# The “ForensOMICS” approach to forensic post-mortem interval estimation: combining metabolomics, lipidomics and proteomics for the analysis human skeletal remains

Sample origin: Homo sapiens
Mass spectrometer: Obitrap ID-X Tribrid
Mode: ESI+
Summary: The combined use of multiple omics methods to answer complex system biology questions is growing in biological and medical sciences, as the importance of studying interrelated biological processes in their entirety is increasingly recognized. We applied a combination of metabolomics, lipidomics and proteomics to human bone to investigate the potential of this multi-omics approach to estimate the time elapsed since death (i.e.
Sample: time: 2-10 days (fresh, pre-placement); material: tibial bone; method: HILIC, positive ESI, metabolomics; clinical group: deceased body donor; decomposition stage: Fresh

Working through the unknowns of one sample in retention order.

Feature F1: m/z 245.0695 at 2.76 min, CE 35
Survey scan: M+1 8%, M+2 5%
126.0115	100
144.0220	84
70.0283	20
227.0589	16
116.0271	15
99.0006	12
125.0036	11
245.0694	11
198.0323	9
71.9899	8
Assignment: Tentatively CON=C(C(=O)NCCO)c1csc(N)n1 (C8H12N4O3S, [M+H]+).
Fragment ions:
- 245.0694 = C8H13N4O3S+ precursor
- 227.0589 = C8H11N4O2S+ (H2O lost)
- 198.0323 = C7H8N3O2S+ (CH5NO lost)
- 144.0220 = C4H6N3OS+
- 126.0115 = C4H4N3S+
- 125.0036 = C4H3N3S+•
- 116.0271 = C3H6N3S+
- 99.0006 = C3H3N2S+
- 71.9899 = C2H2NS+
- 70.0283 = C3H4NO+
Candidates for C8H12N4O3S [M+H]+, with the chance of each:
- CON=C(C(=O)NCCO)c1csc(N)n1 0.56
- other 0.44

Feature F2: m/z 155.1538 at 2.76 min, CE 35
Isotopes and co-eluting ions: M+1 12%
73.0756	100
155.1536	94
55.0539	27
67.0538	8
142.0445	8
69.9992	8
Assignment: Ion C9H19N2+, likely [M+H]+ of C9H18N2; structure open.
Fragment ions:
- 155.1536 = C9H19N2+ precursor
- 73.0756 = C3H9N2+ (C6H10 lost)
- 67.0538 = C5H7+ (C4H12N2 lost)
- 55.0539 = C4H7+
Candidates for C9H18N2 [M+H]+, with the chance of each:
- N'-cyclohexyl-N,N-dimethylmethanimidamide, CN(C)C=NC1CCCCC1 0.13
- 1-cyclohexylpyrazolidine, C1CCC(N2CCCN2)CC1 0.05
- other 0.82

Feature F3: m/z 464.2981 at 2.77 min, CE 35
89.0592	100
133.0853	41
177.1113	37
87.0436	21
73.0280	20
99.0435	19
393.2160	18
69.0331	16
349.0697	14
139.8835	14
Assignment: Likely multiply charged ion. Another ion of the same compound would help confirm this. The spectrum may be mixed.

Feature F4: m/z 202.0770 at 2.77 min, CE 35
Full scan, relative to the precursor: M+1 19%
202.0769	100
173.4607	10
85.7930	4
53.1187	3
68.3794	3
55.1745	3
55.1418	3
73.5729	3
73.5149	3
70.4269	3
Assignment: Likely inorganic or metal-containing ion. A better scan would help confirm this.

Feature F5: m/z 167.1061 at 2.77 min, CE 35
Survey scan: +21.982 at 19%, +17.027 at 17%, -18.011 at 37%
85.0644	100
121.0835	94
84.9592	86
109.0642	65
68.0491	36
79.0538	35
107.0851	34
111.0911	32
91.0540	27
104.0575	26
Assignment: Ion C10H15O2+, likely [M+H]+ of C10H14O2; structure open.

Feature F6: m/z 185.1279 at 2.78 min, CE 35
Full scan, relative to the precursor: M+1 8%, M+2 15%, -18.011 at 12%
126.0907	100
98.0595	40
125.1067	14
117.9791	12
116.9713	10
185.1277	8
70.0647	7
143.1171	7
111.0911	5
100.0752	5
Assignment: [M+H]+ of C9H16N2O2, probably N-[3-(2-oxopyrrolidin-1-yl)propyl]acetamide, CC(=O)NCCCN1CCCC1=O.
Fragment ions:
- 185.1277 = C9H17N2O2+ precursor
- 143.1171 = C7H15N2O+ (C2H2O lost)
- 126.0907 = C7H12NO+ (*CCCN1CCCC1=O)
- 125.1067 = C7H13N2+ (C2H4O2 lost)
- 111.0911 = C6H11N2+ (C3H6O2 lost)
- 100.0752 = C5H10NO+ (C4H7NO lost)
- 98.0595 = C5H8NO+ (C4H9NO lost)
- 70.0647 = C4H8N+ pyrrolinium (proline/pyrrolidine immonium)
Candidates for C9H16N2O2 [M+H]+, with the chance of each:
- N-[3-(2-oxopyrrolidin-1-yl)propyl]acetamide, CC(=O)NCCCN1CCCC1=O 0.76
- other 0.24

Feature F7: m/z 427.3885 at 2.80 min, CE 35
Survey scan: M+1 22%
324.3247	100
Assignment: [M+H]+ of C25H50N2O3; a weak lead is carboxymethyl-dimethyl-[3-(octadecanoylamino)propyl]azanium, CCCCCCCCCCCCCCCCCC(=O)NCCC[N+](C)(C)CC(=O)[O-] or something close to it.
Fragment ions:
- 324.3247 = C21H42NO+
Candidates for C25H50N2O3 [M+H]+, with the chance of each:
- carboxymethyl-dimethyl-[3-(octadecanoylamino)propyl]azanium, CCCCCCCCCCCCCCCCCC(=O)NCCC[N+](C)(C)CC(=O)[O-] 0.54
- CC(C)CCCCCCCCCCCCCCC(=O)NCCC[N+](C)(C)CC(=O)[O-] 0.03
- other 0.43

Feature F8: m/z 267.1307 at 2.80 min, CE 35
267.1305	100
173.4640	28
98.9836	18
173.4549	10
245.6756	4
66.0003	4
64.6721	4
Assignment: Best ion formula, uncertain: C11H20N2NaO4+. A better scan would help confirm this.

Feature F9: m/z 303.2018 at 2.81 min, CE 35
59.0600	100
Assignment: Best ion formula, uncertain: C13H27N4O4+. Another ion of the same compound would help confirm this.
Fragment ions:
- 59.0600 = C2H7N2+

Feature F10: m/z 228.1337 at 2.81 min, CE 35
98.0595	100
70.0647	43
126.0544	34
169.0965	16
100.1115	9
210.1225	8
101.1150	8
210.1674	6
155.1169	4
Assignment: Ion C10H18N3O3+, likely [M+H]+ of C10H17N3O3; structure open. The spectrum may be mixed.
Fragment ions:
- 210.1225 = C10H16N3O2+ (H2O lost)
- 169.0965 = C8H13N2O2+ (C2H5NO lost)
- 155.1169 = C8H15N2O+ (C2H3NO2 lost)
- 126.0544 = C6H8NO2+
- 100.1115 = C6H14N+
- 98.0595 = C5H8NO+
- 70.0647 = C4H8N+
Candidates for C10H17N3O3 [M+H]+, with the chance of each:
- CNC(=O)C(C)NC(=O)C1CCCN1C=O (in silico) 0.20
- other 0.80

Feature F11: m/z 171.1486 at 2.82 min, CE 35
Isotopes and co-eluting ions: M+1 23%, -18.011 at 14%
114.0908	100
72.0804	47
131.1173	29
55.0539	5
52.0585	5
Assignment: Ion C9H19N2O+, likely [M+H]+ of C9H18N2O; structure open.
Fragment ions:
- 131.1173 = C6H15N2O+ (C3H4 lost)
- 114.0908 = C6H12NO+ (C3H7N lost)
- 72.0804 = C4H10N+ (C5H9NO lost)
- 55.0539 = C4H7+

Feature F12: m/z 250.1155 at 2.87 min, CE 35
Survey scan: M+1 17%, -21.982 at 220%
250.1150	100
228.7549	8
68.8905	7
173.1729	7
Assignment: The ion is C10H17N3NaO3+. Another ion of the same compound would help confirm this.

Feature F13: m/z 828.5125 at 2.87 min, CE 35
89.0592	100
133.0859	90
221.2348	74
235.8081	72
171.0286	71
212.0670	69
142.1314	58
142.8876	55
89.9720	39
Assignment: Tentatively OCCOCCOCCOCCOCCOCCOCCOCCOCCOCCOCCOCCOCCOCCOCCOCCOCCOCCO (C36H74O19, [M+NH4]+). A better scan would help confirm this.
Fragment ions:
- 212.0670 = C10H12O5+•
- 171.0286 = C7H7O5+
- 133.0859 = C6H13O3+
- 89.0592 = C4H9O2+
Candidates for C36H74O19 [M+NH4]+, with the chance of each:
- OCCOCCOCCOCCOCCOCCOCCOCCOCCOCCOCCOCCOCCOCCOCCOCCOCCOCCO 0.63
- other 0.37

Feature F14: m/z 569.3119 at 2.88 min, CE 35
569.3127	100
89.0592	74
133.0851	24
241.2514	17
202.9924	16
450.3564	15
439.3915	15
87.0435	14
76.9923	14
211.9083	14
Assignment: [M+Na]+ of C24H50O13, probably dodecaethylene glycol, OCCOCCOCCOCCOCCOCCOCCOCCOCCOCCOCCOCCO.
Fragment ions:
- 569.3127 = C24H50NaO13+ precursor
- 241.2514 = C16H33O+
- 133.0851 = C6H13O3+ (*CCOCCOCCO)
- 89.0592 = C4H9O2+ (*CCOCCO)
- 87.0435 = C4H7O2+
Candidates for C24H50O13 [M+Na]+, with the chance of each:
- dodecaethylene glycol, OCCOCCOCCOCCOCCOCCOCCOCCOCCOCCOCCOCCO 0.80
- other 0.20

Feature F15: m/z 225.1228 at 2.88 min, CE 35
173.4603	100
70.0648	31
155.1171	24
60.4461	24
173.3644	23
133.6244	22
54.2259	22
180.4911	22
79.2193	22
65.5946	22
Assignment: The ion is C11H17N2O3+. A better scan would help confirm this. Much of the strong signal is not assigned to this ion. The spectrum may be mixed.
